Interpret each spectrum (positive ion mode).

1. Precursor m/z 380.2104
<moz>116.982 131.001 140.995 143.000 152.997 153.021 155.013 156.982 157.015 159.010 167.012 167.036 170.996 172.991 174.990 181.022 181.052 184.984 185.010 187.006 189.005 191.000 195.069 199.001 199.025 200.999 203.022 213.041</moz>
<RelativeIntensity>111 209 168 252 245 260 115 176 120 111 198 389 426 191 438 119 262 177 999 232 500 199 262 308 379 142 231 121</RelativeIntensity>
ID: Likely metal adduct ion. Estimated probability 0.60. RT = 426 s

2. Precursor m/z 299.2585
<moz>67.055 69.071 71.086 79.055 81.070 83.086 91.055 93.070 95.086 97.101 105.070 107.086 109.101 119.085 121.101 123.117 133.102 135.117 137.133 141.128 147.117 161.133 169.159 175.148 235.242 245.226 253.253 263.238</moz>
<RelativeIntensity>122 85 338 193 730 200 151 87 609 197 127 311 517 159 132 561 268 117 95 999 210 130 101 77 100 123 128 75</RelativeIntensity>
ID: Tentatively 10-Oxooctadecanoic acid, CCCCCCCCC(=O)CCCCCCCCC(=O)O (C18H34O3, [M+H]+). Class: Fatty Acyls. Estimated probability 0.65. RT = 345 s.
Ranked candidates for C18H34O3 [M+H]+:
- 0.65 10-Oxooctadecanoic acid, CCCCCCCCC(=O)CCCCCCCCC(=O)O
- 0.35 other
Peak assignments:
- 67.055 C5H7+
- 69.071 C5H9+
- 71.086 C5H11+
- 79.055 C6H7+
- 81.070 C6H9+
- 83.086 C6H11+
- 91.055 C7H7+
- 93.070 C7H9+
- 95.086 C7H11+
- 97.101 C7H13+
- 105.070 C8H9+
- 107.086 C8H11+
- 109.101 C8H13+
- 119.085 C9H11+
- 121.101 C9H13+
- 123.117 C9H15+
- 133.102 C10H13+
- 135.117 C10H15+
- 137.133 C10H17+
- 141.128 C9H17O+
- 147.117 C11H15+
- 161.133 C12H17+
- 169.159 C11H21O+
- 235.242 C17H31+
- 245.226 C18H29+
- 253.253 C17H33O+
- 263.238 C18H31O+

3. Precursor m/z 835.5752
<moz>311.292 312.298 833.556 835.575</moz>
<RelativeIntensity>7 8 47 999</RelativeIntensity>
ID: Ion formula probably C42H84NaO14+. This ion alone may not settle the call. RT = 451 s

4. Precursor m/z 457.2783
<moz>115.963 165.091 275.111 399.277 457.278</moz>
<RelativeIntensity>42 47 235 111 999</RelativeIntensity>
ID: [M+Na]+ of C22H42O8; a weak lead is CCCCCCCCCCCC(=O)OCCOCCOCCOCCOCC(=O)O or something close to it. Class: Carboxylic acids and derivatives. This scan alone may not settle the call. Estimated probability 0.61. RT = 323 s.
Ranked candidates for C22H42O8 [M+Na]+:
- 0.61 CCCCCCCCCCCC(=O)OCCOCCOCCOCCOCC(=O)O
- 0.39 other
Peak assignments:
- 165.091 C10H13O2+
- 275.111 C10H20NaO7+
- 457.278 precursor

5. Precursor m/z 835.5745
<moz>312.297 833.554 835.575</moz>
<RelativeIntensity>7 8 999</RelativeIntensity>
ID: Ion formula probably C42H84NaO14+. This ion alone may not settle the call. RT = 449 s

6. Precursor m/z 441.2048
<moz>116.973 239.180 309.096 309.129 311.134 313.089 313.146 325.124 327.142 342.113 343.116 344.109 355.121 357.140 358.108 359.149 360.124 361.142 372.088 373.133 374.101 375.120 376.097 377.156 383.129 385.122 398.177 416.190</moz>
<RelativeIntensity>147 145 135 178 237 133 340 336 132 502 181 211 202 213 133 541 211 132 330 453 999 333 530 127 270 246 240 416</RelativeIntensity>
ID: Likely metal adduct ion. Estimated probability 0.50. RT = 368 s

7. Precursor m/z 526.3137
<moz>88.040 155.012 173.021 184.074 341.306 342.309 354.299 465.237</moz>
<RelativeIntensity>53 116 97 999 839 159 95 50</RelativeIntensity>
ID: Tentatively the lipid LPS 18:0 (C24H48NO9P, [M+H]+). Estimated probability 0.56. RT = 330 s.
Peak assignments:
- 88.040 C3H6NO2+
- 173.021 C3H10O6P+
- 184.074 C5H15NO4P+
- 341.306 C21H41O3+

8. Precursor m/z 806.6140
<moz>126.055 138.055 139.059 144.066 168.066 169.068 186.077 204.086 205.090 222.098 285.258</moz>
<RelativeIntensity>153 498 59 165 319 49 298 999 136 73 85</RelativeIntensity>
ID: Fragments with one fitting formula: 168.066 C8H10NO3+, 138.055 C7H8NO2+. No confident formula. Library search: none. RT = 448 s

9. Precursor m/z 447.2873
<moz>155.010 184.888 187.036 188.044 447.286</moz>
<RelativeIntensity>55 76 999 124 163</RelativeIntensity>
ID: Ion formula C28H40NaO3+; adduct and structure open. This scan alone may not settle the call. RT = 443 s

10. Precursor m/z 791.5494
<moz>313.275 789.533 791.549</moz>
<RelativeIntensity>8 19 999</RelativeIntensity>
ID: Ion formula C40H80NaO13+; adduct and structure open. This ion alone may not settle the call. RT = 453 s

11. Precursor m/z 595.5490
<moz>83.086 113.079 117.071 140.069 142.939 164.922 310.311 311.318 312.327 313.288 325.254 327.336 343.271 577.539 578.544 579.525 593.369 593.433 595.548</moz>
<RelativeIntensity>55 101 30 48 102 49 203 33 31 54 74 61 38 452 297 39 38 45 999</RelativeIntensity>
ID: Neutral losses: H2O to 577.539. Fragments with one fitting formula: 83.086 C6H11+. No confident formula. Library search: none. RT = 430 s

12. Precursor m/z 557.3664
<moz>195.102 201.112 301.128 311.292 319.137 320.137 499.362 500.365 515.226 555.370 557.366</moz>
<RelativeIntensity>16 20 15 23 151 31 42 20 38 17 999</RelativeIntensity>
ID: [M+Na]+ of C28H54O9; a weak lead is CCCCCCCCCCCCCCCC(=O)OCCOCCOCCOCCOCCOCC(=O)O or something close to it. This scan alone may not settle the call. Estimated probability 0.69. RT = 414 s.
Ranked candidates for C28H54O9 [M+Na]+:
- 0.69 CCCCCCCCCCCCCCCC(=O)OCCOCCOCCOCCOCCOCC(=O)O
- 0.31 other
Peak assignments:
- 195.102 C11H15O3+
- 201.112 C10H17O4+
- 301.128 C14H21O7+
- 319.137 C12H24NaO8+
- 499.362 C26H52NaO7+
- 557.366 precursor

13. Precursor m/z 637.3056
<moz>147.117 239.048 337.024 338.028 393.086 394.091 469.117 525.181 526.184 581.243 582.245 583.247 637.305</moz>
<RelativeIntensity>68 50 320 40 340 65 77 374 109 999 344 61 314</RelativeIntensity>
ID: Ion formula probably C33H51O8P2+. Estimated probability 0.58. RT = 408 s.
Ranked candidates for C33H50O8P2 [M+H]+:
- 0.47 CC(C)(C)c1ccc(OP2(=O)OCC3(CO2)COP(=O)(Oc2ccc(C(C)(C)C)cc2C(C)(C)C)OC3)c(C(C)(C)C)c1
- 0.53 other
Peak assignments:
- 147.117 C11H15+
- 239.048 C11H12O4P+
- 337.024 C11H15O8P2+
- 393.086 C15H23O8P2+
- 469.117 C21H27O8P2+
- 525.181 C25H35O8P2+
- 581.243 C29H43O8P2+
- 637.305 precursor

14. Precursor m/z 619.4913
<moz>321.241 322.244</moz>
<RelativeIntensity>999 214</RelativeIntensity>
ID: Ion formula probably C36H68NaO6+. Estimated probability 0.82. RT = 345 s.
Peak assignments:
- 321.241 C18H34NaO3+

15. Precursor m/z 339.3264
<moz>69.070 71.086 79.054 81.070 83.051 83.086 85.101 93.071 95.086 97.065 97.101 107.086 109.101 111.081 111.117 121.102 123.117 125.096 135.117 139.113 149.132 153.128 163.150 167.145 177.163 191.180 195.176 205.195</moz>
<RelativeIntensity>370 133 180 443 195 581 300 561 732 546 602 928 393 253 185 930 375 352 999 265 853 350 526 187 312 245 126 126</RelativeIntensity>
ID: Ion C22H43O2+, likely [M+H]+ of C22H42O2; structure open. Estimated probability 0.74. RT = 416 s.
Peak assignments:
- 69.070 C5H9+
- 71.086 C5H11+
- 79.054 C6H7+
- 81.070 C6H9+
- 83.086 C6H11+
- 85.101 C6H13+
- 95.086 C7H11+
- 97.065 C6H9O+
- 97.101 C7H13+
- 107.086 C8H11+
- 109.101 C8H13+
- 111.081 C7H11O+
- 111.117 C8H15+
- 121.102 C9H13+
- 123.117 C9H15+
- 125.096 C8H13O+
- 135.117 C10H15+
- 149.132 C11H17+
- 153.128 C10H17O+
- 195.176 C13H23O+

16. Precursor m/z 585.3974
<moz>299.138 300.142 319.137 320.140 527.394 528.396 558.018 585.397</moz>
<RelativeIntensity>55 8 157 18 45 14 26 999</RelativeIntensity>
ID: Likely CCCCCCCCCCCCCCCCCC(=O)OCCOCCOCCOCCOCCOCC(=O)O or a close isomer (C30H58O9, [M+Na]+). Class: Carboxylic acids and derivatives. Estimated probability 0.73. RT = 453 s.
Ranked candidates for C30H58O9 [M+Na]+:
- 0.73 CCCCCCCCCCCCCCCCCC(=O)OCCOCCOCCOCCOCCOCC(=O)O
- 0.27 other
Peak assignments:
- 319.137 C12H24NaO8+
- 585.397 precursor

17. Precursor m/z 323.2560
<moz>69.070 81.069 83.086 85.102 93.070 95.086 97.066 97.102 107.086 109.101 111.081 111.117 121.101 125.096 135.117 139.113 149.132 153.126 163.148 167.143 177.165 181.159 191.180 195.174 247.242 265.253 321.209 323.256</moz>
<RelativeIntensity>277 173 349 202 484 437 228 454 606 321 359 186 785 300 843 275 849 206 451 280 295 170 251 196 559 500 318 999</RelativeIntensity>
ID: Ion formula probably C18H36NaO3+. Estimated probability 0.75. RT = 333 s.
Ranked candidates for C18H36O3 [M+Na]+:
- 0.24 18-hydroxyoctadecanoic acid, O=C(O)CCCCCCCCCCCCCCCCCO
- 0.11 10(S)-Hydroxyoctadecanoic acid, CCCCCCCCC(O)CCCCCCCCC(=O)O
- 0.04 9-hydroxy-octadecanoate, CCCCCCCCCC(O)CCCCCCCC(=O)O
- 0.04 11-Hydroxystearic acid, CCCCCCCC(O)CCCCCCCCCC(=O)O
- 0.57 other
Peak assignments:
- 69.070 C5H9+
- 81.069 C6H9+
- 83.086 C6H11+
- 85.102 C6H13+
- 93.070 C7H9+
- 95.086 C7H11+
- 97.066 C6H9O+
- 97.102 C7H13+
- 107.086 C8H11+
- 109.101 C8H13+
- 111.081 C7H11O+
- 111.117 C8H15+
- 121.101 C9H13+
- 125.096 C8H13O+
- 135.117 C10H15+
- 139.113 C9H15O+
- 149.132 C11H17+
- 153.126 C8H18NaO+
- 163.148 C12H19+
- 167.143 C11H19O+
- 177.165 C13H21+
- 181.159 C12H21O+
- 195.174 C13H23O+
- 247.242 C18H31+
- 265.253 C18H33O+
- 323.256 precursor

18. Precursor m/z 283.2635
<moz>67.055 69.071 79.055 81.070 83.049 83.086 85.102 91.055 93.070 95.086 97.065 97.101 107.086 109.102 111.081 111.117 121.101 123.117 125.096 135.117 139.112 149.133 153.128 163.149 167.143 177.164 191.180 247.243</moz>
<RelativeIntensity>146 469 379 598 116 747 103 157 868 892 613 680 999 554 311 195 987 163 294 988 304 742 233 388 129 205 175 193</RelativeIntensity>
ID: Ion C18H35O2+, likely [M+H]+ of C18H34O2; structure open. Class: Fatty Acyls. Estimated probability 0.86. RT = 332 s.
Peak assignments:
- 67.055 C5H7+
- 69.071 C5H9+
- 79.055 C6H7+
- 81.070 C6H9+
- 83.049 C5H7O+
- 83.086 C6H11+
- 85.102 C6H13+
- 91.055 C7H7+
- 93.070 C7H9+
- 95.086 C7H11+
- 97.065 C6H9O+
- 97.101 C7H13+
- 107.086 C8H11+
- 109.102 C8H13+
- 111.081 C7H11O+
- 111.117 C8H15+
- 121.101 C9H13+
- 123.117 C9H15+
- 125.096 C8H13O+
- 135.117 C10H15+
- 139.112 C9H15O+
- 149.133 C11H17+
- 153.128 C10H17O+
- 167.143 C11H19O+
- 247.243 C18H31+

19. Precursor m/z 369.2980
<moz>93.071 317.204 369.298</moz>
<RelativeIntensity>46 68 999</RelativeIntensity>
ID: Ion formula probably C20H42NaO4+. This scan alone may not settle the call. RT = 392 s
